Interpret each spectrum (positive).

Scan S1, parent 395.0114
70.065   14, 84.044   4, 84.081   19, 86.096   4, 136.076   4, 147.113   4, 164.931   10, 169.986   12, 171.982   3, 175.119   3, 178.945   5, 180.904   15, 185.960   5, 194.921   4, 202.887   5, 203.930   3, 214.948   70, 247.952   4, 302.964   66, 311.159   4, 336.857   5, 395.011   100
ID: Precursor loses C6H12O6 to 214.948. Low-mass fragments fit 147.113 C6H15N2O2+, 136.076 C8H10NO+, 86.096 C5H12N+, 84.081 C5H10N+, 84.044 C4H6NO+, 70.065 C4H8N+. Possible markers: 84.081 (lysine or pipecolate immonium), 70.065 (proline immonium). Observed at 0.4 min.

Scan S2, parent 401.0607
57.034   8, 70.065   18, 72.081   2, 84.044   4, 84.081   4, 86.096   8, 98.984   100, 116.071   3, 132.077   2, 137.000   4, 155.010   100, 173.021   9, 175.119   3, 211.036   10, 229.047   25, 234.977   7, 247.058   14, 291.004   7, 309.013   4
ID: Low-mass fragments fit 86.096 C5H12N+, 70.065 C4H8N+, 57.034 C3H5O+. Possible markers: 70.065 (proline immonium). Observed at 0.6 min.

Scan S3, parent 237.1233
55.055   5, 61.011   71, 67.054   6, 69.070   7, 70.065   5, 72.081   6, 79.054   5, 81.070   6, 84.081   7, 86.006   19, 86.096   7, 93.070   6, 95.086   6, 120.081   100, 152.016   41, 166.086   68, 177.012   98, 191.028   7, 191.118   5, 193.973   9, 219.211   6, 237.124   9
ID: C12H17N2O3+; most likely C12H16N2O3 as [M+H]+. No structure assigned. Observed at 1.4 min.

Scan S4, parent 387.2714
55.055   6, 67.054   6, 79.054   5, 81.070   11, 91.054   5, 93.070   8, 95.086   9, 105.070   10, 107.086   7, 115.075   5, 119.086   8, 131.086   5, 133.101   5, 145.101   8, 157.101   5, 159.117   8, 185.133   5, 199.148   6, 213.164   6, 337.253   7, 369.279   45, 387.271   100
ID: Low-mass fragments fit 159.117 C12H15+, 157.101 C12H13+, 145.101 C11H13+, 133.101 C10H13+, 131.086 C10H11+, 119.086 C9H11+, 115.075 C6H11O2+, 107.086 C8H11+, 105.070 C8H9+, 95.086 C7H11+, 93.070 C7H9+, 91.054 C7H7+, 81.070 C6H9+, 79.054 C6H7+, 67.054 C5H7+, 55.055 C4H7+. Observed at 2.9 min.

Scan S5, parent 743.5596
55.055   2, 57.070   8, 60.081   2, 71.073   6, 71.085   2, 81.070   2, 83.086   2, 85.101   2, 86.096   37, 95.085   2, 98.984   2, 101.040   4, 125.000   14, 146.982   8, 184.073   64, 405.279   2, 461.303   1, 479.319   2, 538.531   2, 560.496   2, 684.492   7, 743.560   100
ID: Low-mass fragments fit 86.096 C5H12N+, 57.070 C4H9+. Observed at 3.3 min.

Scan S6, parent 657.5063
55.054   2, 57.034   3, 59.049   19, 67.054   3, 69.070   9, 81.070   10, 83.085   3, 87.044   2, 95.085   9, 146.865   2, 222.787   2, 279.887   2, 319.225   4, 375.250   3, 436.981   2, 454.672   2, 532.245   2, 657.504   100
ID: Best ion formula, uncertain: C39H70NaO6+. Observed at 4.0 min.
Fragment ions: 55.054: C4H7+; 57.034: C3H5O+; 59.049: C3H7O+; 67.054: C5H7+; 69.070: C5H9+; 81.070: C6H9+; 83.085: C6H11+; 87.044: C4H7O2+; 95.085: C7H11+; 319.225: C18H32NaO3+; 375.250: C21H36NaO4+; 657.504: C39H70NaO6+ precursor

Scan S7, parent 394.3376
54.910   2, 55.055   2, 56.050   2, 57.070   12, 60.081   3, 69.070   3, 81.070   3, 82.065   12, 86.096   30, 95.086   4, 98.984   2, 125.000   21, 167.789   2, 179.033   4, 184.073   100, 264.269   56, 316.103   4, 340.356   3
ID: Low-mass fragments fit 86.096 C5H12N+, 82.065 C5H8N+, 57.070 C4H9+. Observed at 4.2 min.

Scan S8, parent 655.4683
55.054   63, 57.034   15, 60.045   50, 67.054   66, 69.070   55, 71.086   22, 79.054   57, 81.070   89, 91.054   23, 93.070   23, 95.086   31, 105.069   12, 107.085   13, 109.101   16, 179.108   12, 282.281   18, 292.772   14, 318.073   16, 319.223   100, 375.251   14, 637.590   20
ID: Low-mass fragments fit 109.101 C8H13+, 107.085 C8H11+, 105.069 C8H9+, 95.086 C7H11+, 93.070 C7H9+, 91.054 C7H7+, 81.070 C6H9+, 79.054 C6H7+, 71.086 C5H11+, 69.070 C5H9+, 67.054 C5H7+, 60.045 C2H6NO+, 57.034 C3H5O+, 55.054 C4H7+. Possible markers: 91.054 (benzyl or tropylium). Formula candidates: C39H63N2O6+ (score 0.38, explains 79%). Observed at 4.5 min.

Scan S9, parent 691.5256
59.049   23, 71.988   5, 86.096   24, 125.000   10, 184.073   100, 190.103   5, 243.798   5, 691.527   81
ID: Low-mass fragments fit 86.096 C5H12N+, 59.049 C3H7O+. Observed at 4.7 min.

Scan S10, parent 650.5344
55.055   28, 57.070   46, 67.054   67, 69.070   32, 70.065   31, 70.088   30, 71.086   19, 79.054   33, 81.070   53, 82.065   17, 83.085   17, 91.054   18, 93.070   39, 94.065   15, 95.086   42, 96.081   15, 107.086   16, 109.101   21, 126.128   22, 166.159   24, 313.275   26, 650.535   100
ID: Best ion formula, uncertain: C39H72NO6+. Estimated probability 0.56. Observed at 4.8 min.
Fragment ions: 55.055: C4H7+; 57.070: C4H9+; 67.054: C5H7+; 69.070: C5H9+; 71.086: C5H11+; 79.054: C6H7+; 81.070: C6H9+; 83.085: C6H11+; 91.054: C7H7+; 93.070: C7H9+; 95.086: C7H11+; 107.086: C8H11+; 109.101: C8H13+; 166.159: C11H20N+; 313.275: C19H37O3+; 650.535: C39H72NO6+ precursor

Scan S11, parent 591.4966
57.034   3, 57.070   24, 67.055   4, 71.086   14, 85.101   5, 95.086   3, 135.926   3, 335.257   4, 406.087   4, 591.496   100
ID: C35H68NaO5+; most likely C35H68O5 as [M+Na]+. No structure assigned. Likely class: Glycerolipids. Estimated probability 0.96. Observed at 5.0 min.
Fragment ions: 57.034: C3H5O+; 57.070: C4H9+; 67.055: C5H7+; 71.086: C5H11+; 85.101: C6H13+; 95.086: C7H11+; 591.496: C35H68NaO5+ precursor

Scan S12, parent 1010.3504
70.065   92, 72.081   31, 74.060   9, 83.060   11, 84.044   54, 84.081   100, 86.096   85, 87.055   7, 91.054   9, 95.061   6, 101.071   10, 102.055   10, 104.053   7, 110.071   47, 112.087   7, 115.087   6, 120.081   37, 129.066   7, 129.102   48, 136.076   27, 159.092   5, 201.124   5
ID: Low-mass fragments fit 159.092 C10H11N2+, 136.076 C8H10NO+, 129.102 C6H13N2O+, 129.066 C5H9N2O2+, 120.081 C8H10N+, 115.087 C5H11N2O+, 112.087 C5H10N3+, 110.071 C5H8N3+, 102.055 C4H8NO2+, 101.071 C4H9N2O+, 95.061 C5H7N2+, 91.054 C7H7+, 87.055 C3H7N2O+, 86.096 C5H12N+, 84.081 C5H10N+, 84.044 C4H6NO+, 83.060 C4H7N2+, 74.060 C3H8NO+, 72.081 C4H10N+, 70.065 C4H8N+. Possible markers: 136.076 (tyrosine immonium), 120.081 (phenylalanine immonium), 110.071 (histidine immonium). Observed at 6.0 min.

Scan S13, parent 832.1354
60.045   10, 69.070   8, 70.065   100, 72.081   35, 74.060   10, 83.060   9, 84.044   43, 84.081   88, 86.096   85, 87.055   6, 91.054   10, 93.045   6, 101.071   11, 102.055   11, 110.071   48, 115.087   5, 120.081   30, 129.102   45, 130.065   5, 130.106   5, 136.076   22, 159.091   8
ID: Low-mass fragments fit 159.091 C10H11N2+, 136.076 C8H10NO+, 130.065 C9H8N+, 129.102 C6H13N2O+, 120.081 C8H10N+, 110.071 C5H8N3+, 102.055 C4H8NO2+, 101.071 C4H9N2O+, 93.045 C5H5N2+, 91.054 C7H7+, 87.055 C3H7N2O+, 86.096 C5H12N+, 84.081 C5H10N+, 84.044 C4H6NO+, 83.060 C4H7N2+, 74.060 C3H8NO+, 72.081 C4H10N+, 70.065 C4H8N+, 69.070 C5H9+, 60.045 C2H6NO+. Possible markers: 136.076 (tyrosine immonium), 120.081 (phenylalanine immonium), 110.071 (histidine immonium). Observed at 6.0 min.

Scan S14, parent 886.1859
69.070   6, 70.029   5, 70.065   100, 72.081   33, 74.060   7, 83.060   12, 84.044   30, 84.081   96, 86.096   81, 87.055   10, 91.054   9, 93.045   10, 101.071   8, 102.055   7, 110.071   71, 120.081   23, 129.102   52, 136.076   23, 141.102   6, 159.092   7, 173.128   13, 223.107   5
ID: Low-mass fragments fit 173.128 C8H17N2O2+, 159.092 C10H11N2+, 141.102 C7H13N2O+, 136.076 C8H10NO+, 129.102 C6H13N2O+, 120.081 C8H10N+, 110.071 C5H8N3+, 102.055 C4H8NO2+, 101.071 C4H9N2O+, 93.045 C5H5N2+, 91.054 C7H7+, 87.055 C3H7N2O+, 86.096 C5H12N+, 84.081 C5H10N+, 84.044 C4H6NO+, 83.060 C4H7N2+, 74.060 C3H8NO+, 72.081 C4H10N+, 70.065 C4H8N+, 70.029 C3H4NO+, 69.070 C5H9+. Possible markers: 136.076 (tyrosine immonium), 120.081 (phenylalanine immonium), 110.071 (histidine immonium). Observed at 6.1 min.

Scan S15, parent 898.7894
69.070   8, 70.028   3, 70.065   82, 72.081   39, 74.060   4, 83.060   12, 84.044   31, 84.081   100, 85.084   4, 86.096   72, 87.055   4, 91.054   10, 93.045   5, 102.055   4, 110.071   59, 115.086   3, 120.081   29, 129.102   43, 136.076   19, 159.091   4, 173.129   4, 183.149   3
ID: Low-mass fragments fit 136.076 C8H10NO+, 129.102 C6H13N2O+, 120.081 C8H10N+, 110.071 C5H8N3+, 91.054 C7H7+, 86.096 C5H12N+, 84.081 C5H10N+, 84.044 C4H6NO+, 83.060 C4H7N2+, 72.081 C4H10N+, 70.065 C4H8N+, 69.070 C5H9+. Possible markers: 136.076 (tyrosine immonium), 120.081 (phenylalanine immonium), 110.071 (histidine immonium). Observed at 6.3 min.

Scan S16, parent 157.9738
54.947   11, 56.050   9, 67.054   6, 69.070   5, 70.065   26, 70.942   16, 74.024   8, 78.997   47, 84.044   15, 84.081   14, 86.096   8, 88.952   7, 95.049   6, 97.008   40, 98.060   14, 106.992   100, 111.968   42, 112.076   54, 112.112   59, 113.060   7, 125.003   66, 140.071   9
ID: Precursor loses CH2O2 to 111.968. Observed at 7.1 min.

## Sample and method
Species: Mus musculus
MS platform: Q Exactive
Run details: distance from anus: 10 cm; time: 12 days post infection; health: Chagas disease; treatment: Trypanosoma cruzi infection; setting: ileum; material: small intestine tissue; method: C8 reverse phase, positive mode, Q Exactive ddMS2
Dataset: Mice GIMap Small-Intestine Positive
Repository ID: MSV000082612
